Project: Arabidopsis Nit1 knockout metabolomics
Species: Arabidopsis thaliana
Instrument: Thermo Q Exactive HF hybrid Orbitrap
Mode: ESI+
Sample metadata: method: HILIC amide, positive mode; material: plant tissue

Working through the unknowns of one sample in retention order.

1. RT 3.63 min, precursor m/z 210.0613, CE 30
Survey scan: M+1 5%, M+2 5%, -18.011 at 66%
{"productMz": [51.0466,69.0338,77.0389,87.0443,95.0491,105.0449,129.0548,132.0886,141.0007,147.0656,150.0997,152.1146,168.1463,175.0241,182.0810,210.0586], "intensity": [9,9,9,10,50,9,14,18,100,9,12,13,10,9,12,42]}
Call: Small ions: 147.0656 C6H11O4+.

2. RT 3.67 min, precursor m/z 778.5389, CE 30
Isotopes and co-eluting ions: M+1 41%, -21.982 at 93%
{"productMz": [86.0965,124.9999,184.0733], "intensity": [10,5,100], "label": ["C5H12N+","",""]}
Call: Tentative composition C42H78NNaO8P+. Class: Glycerophospholipids. Another ion of the same compound would help confirm this. Estimated probability 0.90.

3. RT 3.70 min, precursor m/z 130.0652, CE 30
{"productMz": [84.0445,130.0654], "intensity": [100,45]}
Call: Tentative composition C9H8N+. This scan alone may not settle the call. Some main peaks are unassigned, so the spectrum may be mixed. The spectrum may be mixed.

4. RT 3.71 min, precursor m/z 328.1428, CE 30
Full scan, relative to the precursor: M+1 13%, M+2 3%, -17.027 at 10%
{"productMz": [71.0493,87.0439,95.0853,109.1014,117.0373,129.0546,135.1170,149.1326,153.1275,177.1275,195.1383,213.1487,231.1591], "intensity": [7,8,12,14,13,15,68,7,99,11,29,100,28], "label": ["C4H7O+","C4H7O2+","C7H11+","C8H13+","C5H9OS+","C6H9O3+ (loss of C6H17NO4S)","C10H15+ (loss of C2H11NO7S)","C11H17+ (loss of CH9NO7S)","C10H17O+ (loss of C2H9NO6S)","C12H17O+ (loss of H9NO6S)","","","C12H23O4+ (loss of H3NO3S)"]}
Call: Ion C12H26NO7S+, likely [M+NH4]+ of C12H22O7S; structure open. Estimated probability 0.78.

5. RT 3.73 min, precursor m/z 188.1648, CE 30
{"productMz": [57.0703,67.0546,79.0544,83.0856,86.0965,97.1014,100.1122,107.0857,124.1125,125.0963,132.1021,135.0805,142.1229,142.1592,152.1069,153.0912,170.1178,188.1647], "intensity": [3,2,3,4,12,8,8,10,9,13,11,7,12,22,2,7,41,100], "label": ["C4H9+ (loss of C6H13NO2)","C5H7+ (loss of C5H15NO2)","C6H7+ (loss of C4H15NO2)","C6H11+ (loss of C4H11NO2)","C5H12N+ (loss of C5H10O2)","C7H13+ (loss of C3H9NO2)","C6H14N+ (loss of C4H8O2)","C8H11+ (loss of C2H11NO2)","C8H14N+ (loss of C2H8O2)","C8H13O+ (loss of C2H9NO)","C6H14NO2+ (loss of C4H8)","","C8H16NO+ (loss of C2H6O)","C9H20N+ (loss of CH2O2)","","","","precursor"]}
Call: Ion C10H22NO2+, likely [M+H]+ of C10H21NO2; structure open. Class: Carboxylic acids and derivatives. Estimated probability 0.97. The spectrum may be mixed.

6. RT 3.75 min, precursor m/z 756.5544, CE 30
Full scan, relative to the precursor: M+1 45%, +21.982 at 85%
{"productMz": [86.0965,184.0734,756.5544], "intensity": [9,100,4], "label": ["C5H12N+","C5H15NO4P+","precursor"]}
Call: Ion C42H79NO8P+, likely [M+H]+ of C42H78NO8P; structure open. Class: Glycerophospholipids. Estimated probability 0.93.

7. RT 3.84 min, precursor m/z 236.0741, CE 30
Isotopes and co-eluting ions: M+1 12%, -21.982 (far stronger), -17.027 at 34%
{"productMz": [69.0701,115.0756,141.0007,182.9675,219.0483], "intensity": [7,100,13,7,57], "label": ["C5H9+ (loss of C7H5NO2S)","C6H11O2+ (loss of C6H3NS)","C6H5O2S+ (loss of C6H9N)","","C12H11O2S+ (loss of NH3)"]}
Call: Likely Diphenylsulfone, O=S(=O)(c1ccccc1)c1ccccc1 (C12H10O2S, [M+NH4]+). Estimated probability 0.86.
Possible structures for C12H10O2S [M+NH4]+ (probability): 86% Diphenylsulfone, O=S(=O)(c1ccccc1)c1ccccc1; 14% none of these

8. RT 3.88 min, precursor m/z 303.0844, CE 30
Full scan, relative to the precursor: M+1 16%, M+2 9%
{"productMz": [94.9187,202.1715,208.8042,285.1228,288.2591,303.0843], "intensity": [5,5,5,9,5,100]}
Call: Composition C11H20KO7+; not identified further. Another ion of the same compound would help confirm this.

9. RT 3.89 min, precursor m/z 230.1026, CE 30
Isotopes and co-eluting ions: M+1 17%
{"productMz": [166.0865,184.0972,212.0920,230.1026], "intensity": [5,32,100,21], "label": ["C9H12NO2+ (loss of CH2O2 + H2O)","C9H14NO3+ (loss of CH2O2)","C10H14NO4+ (loss of H2O)","precursor"]}
Call: Likely 1-(4-carboxybutanoyl)pyrrolidine-2-carboxylic acid, O=C(O)CCCC(=O)N1CCCC1C(=O)O (C10H15NO5, [M+H]+). Class: Carboxylic acids and derivatives. Estimated probability 0.70.
Possible structures for C10H15NO5 [M+H]+ (probability): 70% 1-(4-carboxybutanoyl)pyrrolidine-2-carboxylic acid, O=C(O)CCCC(=O)N1CCCC1C(=O)O; 3% 1-[(3R)-3-carboxybutanoyl]pyrrolidine-2-carboxylic acid, CC(CC(=O)N1CCCC1C(=O)O)C(=O)O; 27% none of these

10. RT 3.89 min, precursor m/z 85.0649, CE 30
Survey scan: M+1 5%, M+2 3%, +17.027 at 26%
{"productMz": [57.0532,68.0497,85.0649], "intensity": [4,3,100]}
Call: Composition C5H9O+; not identified further. This scan alone may not settle the call.

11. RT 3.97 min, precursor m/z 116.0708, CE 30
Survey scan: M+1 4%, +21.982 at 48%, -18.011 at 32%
{"productMz": [70.0653,116.0709], "intensity": [100,24], "label": ["C4H8N+ (loss of CH2O2)","precursor"]}
Call: Ion C5H10NO2+, likely [M+H]+ of C5H9NO2; structure open. Class: Carboxylic acids and derivatives. Estimated probability 0.78.
Possible structures for C5H9NO2 [M+H]+ (probability): 36% Proline, O=C(O)C1CCCN1; 64% none of these

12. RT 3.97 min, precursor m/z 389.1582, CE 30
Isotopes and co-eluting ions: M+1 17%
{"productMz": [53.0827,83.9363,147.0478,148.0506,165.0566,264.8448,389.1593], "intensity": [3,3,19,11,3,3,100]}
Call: Tentative composition C16H30KO8+. Another ion of the same compound would help confirm this.

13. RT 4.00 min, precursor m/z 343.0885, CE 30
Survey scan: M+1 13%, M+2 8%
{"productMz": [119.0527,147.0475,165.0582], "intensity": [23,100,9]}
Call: Tentative formulas, best first: C12H23O7S2+, score 0.62. If right, neutral C12H22O7S2, [M+H]+. Under C12H23O7S2+: fragments: 165.0582 C6H13O3S+, 147.0475 C6H11O2S+, 119.0527 C5H11OS+.

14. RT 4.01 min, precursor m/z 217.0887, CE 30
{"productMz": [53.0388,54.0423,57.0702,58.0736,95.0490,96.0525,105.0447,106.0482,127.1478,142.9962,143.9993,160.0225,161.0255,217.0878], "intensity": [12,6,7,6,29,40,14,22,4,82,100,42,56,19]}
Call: Likely magnesium adduct ion: MgC4H16N3O4Na+. Estimated probability 0.55.

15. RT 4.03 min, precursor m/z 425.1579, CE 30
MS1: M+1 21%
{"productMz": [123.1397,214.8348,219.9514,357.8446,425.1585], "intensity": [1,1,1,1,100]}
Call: Tentative composition C22H26NaO7+. This scan alone may not settle the call.
